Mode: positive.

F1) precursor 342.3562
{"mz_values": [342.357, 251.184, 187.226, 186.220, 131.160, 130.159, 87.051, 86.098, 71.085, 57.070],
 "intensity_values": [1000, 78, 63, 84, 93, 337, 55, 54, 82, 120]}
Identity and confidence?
No confident match or formula. RT 1061 s.

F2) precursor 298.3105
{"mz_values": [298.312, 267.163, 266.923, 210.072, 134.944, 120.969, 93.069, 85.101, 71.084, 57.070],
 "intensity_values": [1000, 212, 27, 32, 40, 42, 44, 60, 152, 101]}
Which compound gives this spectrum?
Ion formula probably C19H40NO+. RT 1065 s.

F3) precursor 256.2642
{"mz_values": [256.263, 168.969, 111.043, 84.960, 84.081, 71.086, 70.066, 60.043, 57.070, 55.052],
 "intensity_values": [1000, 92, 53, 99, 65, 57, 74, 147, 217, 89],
 "label": ["C16H34NO+ (precursor)", "", "", "", "C5H10N+", "C5H11+", "C4H8N+", "C2H6NO+", "C4H9+", ""]}
What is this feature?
Ion C16H34NO+, likely [M+H]+ of C16H33NO; structure open. (p = 0.86). RT 1068 s.

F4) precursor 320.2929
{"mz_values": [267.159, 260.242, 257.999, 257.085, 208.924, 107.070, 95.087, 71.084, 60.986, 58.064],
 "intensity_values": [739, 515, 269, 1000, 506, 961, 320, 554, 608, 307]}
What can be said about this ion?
Ion formula probably C19H39NNaO+. Another ion of the same compound would help confirm this. Much of the strong signal is not assigned to this ion. RT 1068 s.

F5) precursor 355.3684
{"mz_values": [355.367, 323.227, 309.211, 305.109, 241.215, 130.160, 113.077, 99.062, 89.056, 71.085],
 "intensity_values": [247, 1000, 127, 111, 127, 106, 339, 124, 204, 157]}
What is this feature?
No confident match or formula. RT 1071 s.

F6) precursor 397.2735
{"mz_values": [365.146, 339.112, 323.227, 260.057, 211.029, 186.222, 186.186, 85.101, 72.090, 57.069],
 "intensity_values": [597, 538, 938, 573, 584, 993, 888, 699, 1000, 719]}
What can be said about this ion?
Unassigned. RT 1072 s.

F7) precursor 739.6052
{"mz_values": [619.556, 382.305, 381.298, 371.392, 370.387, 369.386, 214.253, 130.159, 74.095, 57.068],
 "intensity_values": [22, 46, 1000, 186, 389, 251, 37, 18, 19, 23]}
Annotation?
Probably MG 18:0, C21H42O4, as [2M+Na]+. Another ion of the same compound would help confirm this. (p = 0.78). RT 1073 s.

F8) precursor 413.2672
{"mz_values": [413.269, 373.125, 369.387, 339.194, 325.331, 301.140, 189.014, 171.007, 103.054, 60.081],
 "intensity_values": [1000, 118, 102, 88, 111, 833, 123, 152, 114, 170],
 "label": ["C24H38NaO4+ (precursor)", "", "", "C20H28NaO3+ (loss of C4H10O)", "", "C16H22NaO4+", "C8H6NaO4+", "", "C8H7+", ""]}
Best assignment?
[M+Na]+ of C24H38O4; a weak lead is Diisooctyl phthalate, CC(C)CCCCCOC(=O)c1ccccc1C(=O)OCCCCCC(C)C or something close to it. (p = 0.56). RT 1075 s.
Candidates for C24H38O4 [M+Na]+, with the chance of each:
  Diisooctyl phthalate, CC(C)CCCCCOC(=O)c1ccccc1C(=O)OCCCCCC(C)C: 0.26
  Dioctyl Phthalate, CCCCCCCCOC(=O)c1ccccc1C(=O)OCCCCCCCC: 0.14
  not listed: 0.60

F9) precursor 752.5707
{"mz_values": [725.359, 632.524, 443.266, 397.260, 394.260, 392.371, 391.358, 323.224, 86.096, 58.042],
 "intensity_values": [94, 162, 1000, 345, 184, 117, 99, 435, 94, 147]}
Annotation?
Unassigned. RT 1079 s.

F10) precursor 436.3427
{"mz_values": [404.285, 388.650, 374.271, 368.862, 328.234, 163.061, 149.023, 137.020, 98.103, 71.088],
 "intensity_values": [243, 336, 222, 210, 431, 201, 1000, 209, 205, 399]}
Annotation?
Ion formula probably C26H46NO4+. Much of the strong signal is not assigned to this ion. RT 1079 s.

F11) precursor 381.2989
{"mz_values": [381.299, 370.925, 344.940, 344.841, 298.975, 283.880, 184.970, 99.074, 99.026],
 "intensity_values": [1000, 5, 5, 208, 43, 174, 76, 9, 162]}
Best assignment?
Composition C21H42NaO4+; not identified further. Another ion of the same compound would help confirm this. RT 1083 s.

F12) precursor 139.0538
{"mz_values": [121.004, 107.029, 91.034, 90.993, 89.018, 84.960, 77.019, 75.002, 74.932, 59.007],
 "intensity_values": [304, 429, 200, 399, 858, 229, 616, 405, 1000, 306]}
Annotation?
Mass differences fit CH4O to 107.029. RT 1092 s.

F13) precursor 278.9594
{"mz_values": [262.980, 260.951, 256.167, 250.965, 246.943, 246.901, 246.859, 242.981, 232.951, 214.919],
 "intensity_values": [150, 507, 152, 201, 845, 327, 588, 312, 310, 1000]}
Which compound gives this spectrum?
Mass differences fit H2O to 260.951, CO to 250.965, HCl to 242.981. RT 1095 s.

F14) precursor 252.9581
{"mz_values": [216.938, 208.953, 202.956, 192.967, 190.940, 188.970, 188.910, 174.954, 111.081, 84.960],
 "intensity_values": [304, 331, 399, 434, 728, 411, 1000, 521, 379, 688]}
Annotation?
Mass differences fit 2 H2O to 216.938. RT 1095 s.

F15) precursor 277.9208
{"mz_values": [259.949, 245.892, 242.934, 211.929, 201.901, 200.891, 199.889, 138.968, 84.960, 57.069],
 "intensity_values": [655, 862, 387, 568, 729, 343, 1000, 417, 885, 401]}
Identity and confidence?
Unassigned. RT 1103 s.

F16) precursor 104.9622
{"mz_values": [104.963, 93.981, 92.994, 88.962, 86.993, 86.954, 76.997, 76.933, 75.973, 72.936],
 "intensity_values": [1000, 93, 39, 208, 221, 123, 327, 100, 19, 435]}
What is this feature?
Reads as inorganic or metal-containing ion. A better scan would help confirm this. (p = 0.76). RT 1113 s.

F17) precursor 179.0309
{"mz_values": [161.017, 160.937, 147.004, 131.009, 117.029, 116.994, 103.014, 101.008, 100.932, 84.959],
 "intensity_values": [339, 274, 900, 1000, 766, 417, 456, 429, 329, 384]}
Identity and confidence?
Mass differences fit CH4O to 147.004. RT 1113 s.

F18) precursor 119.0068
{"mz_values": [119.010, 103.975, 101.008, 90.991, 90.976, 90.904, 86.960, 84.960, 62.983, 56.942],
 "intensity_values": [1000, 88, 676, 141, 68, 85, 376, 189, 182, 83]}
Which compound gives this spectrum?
Reads as inorganic or metal-containing ion. (p = 0.80). RT 1114 s.

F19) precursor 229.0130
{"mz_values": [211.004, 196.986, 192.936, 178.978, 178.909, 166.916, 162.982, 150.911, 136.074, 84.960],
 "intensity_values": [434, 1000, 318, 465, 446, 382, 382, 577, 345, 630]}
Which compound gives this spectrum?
Mass differences fit H2O to 211.004, CH4O to 196.986. RT 1115 s.

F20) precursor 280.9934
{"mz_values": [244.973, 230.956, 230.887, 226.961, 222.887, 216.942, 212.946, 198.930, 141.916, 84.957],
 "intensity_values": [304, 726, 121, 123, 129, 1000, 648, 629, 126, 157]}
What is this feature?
Reads as inorganic or metal-containing ion. (p = 0.80). RT 1116 s.

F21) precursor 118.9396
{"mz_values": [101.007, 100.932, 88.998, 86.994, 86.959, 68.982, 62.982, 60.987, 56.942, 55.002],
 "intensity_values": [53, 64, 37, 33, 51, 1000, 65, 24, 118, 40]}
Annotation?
Reads as inorganic or metal-containing ion. (p = 0.80). RT 1154 s.

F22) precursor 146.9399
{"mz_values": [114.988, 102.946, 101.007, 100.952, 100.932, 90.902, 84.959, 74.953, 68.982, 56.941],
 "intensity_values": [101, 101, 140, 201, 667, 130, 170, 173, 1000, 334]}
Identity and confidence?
Reads as inorganic or metal-containing ion. (p = 0.80). RT 1165 s.

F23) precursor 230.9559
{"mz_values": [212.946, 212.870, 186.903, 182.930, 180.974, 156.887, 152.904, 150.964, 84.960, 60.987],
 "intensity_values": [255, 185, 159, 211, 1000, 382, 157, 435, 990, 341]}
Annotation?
Mass differences fit H2O to 212.946. RT 1168 s.

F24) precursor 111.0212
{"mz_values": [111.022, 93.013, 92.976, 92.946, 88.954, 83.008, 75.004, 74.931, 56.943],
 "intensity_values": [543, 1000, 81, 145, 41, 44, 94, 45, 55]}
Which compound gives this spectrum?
Ion formula probably CH7N2O2S+. Another ion of the same compound would help confirm this. (p = 0.67). RT 1177 s.

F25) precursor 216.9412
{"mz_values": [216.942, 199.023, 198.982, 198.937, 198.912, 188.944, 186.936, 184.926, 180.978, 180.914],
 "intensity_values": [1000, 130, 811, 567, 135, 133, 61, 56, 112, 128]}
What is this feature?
Reads as inorganic or metal-containing ion. (p = 0.80). RT 1185 s.

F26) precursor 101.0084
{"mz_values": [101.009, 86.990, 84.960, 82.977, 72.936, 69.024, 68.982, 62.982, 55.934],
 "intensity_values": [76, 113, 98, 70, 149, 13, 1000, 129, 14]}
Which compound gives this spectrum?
Reads as inorganic or metal-containing ion. (p = 0.80). RT 1187 s.

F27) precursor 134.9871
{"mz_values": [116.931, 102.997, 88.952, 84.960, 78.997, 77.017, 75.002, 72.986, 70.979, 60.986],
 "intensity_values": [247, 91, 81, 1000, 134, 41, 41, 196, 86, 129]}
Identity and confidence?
Reads as inorganic or metal-containing ion. (p = 0.80). RT 1201 s.

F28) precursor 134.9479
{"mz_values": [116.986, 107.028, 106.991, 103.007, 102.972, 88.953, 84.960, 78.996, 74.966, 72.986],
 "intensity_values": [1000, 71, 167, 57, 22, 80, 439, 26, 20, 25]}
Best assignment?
Reads as inorganic or metal-containing ion. (p = 0.80). RT 1215 s.

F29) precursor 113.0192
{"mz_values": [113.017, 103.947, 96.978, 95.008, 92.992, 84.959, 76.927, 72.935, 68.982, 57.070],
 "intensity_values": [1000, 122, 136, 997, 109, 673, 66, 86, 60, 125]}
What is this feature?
Mass differences fit H2O to 95.008. RT 1233 s.

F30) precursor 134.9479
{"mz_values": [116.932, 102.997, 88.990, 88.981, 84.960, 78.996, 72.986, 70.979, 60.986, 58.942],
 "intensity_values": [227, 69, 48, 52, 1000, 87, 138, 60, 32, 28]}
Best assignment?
Reads as inorganic or metal-containing ion. (p = 0.80). RT 1251 s.

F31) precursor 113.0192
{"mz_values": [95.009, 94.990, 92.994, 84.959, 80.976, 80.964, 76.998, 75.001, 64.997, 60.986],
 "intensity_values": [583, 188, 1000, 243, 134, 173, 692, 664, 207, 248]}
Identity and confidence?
Mass differences fit H2O to 95.009, 2 H2O to 76.998. RT 1267 s.

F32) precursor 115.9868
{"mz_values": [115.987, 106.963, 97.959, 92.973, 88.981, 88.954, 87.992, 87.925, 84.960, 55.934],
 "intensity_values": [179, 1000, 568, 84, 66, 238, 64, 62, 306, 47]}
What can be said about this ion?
Reads as inorganic or metal-containing ion. (p = 0.80). RT 1287 s.

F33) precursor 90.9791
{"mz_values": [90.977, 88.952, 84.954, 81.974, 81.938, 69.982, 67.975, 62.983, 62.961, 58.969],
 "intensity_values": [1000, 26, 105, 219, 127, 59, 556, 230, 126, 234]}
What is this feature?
Reads as inorganic or metal-containing ion. (p = 0.80). RT 1292 s.

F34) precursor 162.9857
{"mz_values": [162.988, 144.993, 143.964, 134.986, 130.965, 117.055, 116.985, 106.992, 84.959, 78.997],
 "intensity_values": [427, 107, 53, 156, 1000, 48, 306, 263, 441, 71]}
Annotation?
Reads as inorganic or metal-containing ion. (p = 0.80). RT 1293 s.

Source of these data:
Source: Mus musculus
MS platform: 6545 Q-TOF LC/MS
Preparation in this study: BALF extracted with chloroform-methanol-water (1:3:1); LC-MS/MS on Agilent 6545 Q-TOF, Poroshell 120 SB-C18 column (2.1x100 mm, 2.7 um), positive mode.
Study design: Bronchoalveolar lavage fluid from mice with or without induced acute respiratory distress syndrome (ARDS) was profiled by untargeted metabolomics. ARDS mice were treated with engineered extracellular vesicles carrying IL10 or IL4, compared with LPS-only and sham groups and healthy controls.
Run details: health: ARDS model; treatment: sham (no EV treatment); material: bronchoalveolar lavage fluid; extract: chloroform-methanol-water (1:3:1); latitude and longitude as deposited: 40.00 N, 83.02 W
Dataset: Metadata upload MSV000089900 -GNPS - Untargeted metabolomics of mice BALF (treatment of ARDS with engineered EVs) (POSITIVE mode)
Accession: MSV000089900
